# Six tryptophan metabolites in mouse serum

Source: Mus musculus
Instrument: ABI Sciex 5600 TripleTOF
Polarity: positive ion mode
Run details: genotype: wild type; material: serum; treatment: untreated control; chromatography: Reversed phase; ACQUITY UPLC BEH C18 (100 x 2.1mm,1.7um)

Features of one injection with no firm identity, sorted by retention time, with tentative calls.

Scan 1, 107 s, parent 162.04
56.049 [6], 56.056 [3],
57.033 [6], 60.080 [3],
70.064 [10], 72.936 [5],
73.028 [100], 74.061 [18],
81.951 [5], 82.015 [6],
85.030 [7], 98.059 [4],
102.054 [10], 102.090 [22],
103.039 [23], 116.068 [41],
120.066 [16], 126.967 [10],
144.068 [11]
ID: Unknown.

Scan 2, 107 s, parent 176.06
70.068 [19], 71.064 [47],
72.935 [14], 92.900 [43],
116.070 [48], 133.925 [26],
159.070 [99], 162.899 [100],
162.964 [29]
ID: Likely inorganic or metal-containing ion. A better scan would help confirm this.

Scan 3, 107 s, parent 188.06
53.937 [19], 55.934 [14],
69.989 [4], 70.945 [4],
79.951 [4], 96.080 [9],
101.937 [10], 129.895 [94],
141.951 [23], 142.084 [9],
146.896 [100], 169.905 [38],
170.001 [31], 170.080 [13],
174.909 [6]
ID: Likely inorganic or metal-containing ion. A better scan would help confirm this.

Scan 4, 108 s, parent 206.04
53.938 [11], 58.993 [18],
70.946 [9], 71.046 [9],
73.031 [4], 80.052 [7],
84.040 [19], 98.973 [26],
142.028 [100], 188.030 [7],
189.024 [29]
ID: Likely inorganic or metal-containing ion. A better scan would help confirm this.

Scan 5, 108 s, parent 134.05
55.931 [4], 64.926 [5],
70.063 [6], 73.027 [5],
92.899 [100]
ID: Likely inorganic or metal-containing ion.

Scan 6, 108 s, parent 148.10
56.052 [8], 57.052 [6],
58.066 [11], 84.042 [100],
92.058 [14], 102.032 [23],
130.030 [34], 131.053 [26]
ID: Likely inorganic or metal-containing ion. A better scan would help confirm this.

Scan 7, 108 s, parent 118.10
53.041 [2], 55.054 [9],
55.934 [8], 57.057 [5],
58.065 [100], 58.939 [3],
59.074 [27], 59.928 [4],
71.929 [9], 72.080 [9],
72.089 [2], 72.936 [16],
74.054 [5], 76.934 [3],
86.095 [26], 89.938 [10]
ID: No annotation.

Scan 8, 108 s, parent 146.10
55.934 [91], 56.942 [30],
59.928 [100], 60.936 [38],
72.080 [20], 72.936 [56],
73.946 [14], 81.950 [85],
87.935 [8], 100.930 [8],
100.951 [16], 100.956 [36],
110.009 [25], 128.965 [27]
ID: Likely inorganic or metal-containing ion.

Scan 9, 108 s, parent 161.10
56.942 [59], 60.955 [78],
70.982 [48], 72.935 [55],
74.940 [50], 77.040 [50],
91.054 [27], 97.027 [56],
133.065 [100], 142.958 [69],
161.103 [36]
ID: Likely inorganic or metal-containing ion. A better scan would help confirm this.

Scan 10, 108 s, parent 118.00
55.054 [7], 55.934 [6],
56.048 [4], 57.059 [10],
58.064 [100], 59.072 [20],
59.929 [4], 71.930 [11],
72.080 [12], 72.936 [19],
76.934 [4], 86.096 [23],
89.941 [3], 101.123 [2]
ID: Likely inorganic or metal-containing ion. A better scan would help confirm this.

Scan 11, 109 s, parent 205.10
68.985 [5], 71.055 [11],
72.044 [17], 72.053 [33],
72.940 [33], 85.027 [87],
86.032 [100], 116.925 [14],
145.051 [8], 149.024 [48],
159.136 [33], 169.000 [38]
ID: Likely inorganic or metal-containing ion. A better scan would help confirm this.

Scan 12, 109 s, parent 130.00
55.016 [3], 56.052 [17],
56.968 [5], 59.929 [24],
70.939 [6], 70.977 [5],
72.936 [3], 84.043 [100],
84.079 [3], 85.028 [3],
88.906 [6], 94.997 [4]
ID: Likely inorganic or metal-containing ion. A better scan would help confirm this.

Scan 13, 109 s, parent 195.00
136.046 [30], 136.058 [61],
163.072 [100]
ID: Likely inorganic or metal-containing ion. A better scan would help confirm this.

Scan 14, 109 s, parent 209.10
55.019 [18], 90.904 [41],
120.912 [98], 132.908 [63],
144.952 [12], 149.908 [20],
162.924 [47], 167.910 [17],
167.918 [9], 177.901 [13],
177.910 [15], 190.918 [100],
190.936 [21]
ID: Likely inorganic or metal-containing ion.

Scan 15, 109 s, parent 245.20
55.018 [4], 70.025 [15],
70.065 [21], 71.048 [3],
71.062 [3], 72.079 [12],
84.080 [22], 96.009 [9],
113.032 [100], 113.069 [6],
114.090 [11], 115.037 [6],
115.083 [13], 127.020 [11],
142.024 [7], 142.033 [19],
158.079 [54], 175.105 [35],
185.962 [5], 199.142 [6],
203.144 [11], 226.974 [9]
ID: Likely inorganic or metal-containing ion. A better scan would help confirm this.

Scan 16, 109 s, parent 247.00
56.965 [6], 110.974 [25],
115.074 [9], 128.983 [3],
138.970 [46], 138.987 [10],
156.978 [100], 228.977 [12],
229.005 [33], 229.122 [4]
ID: Likely inorganic or metal-containing ion.
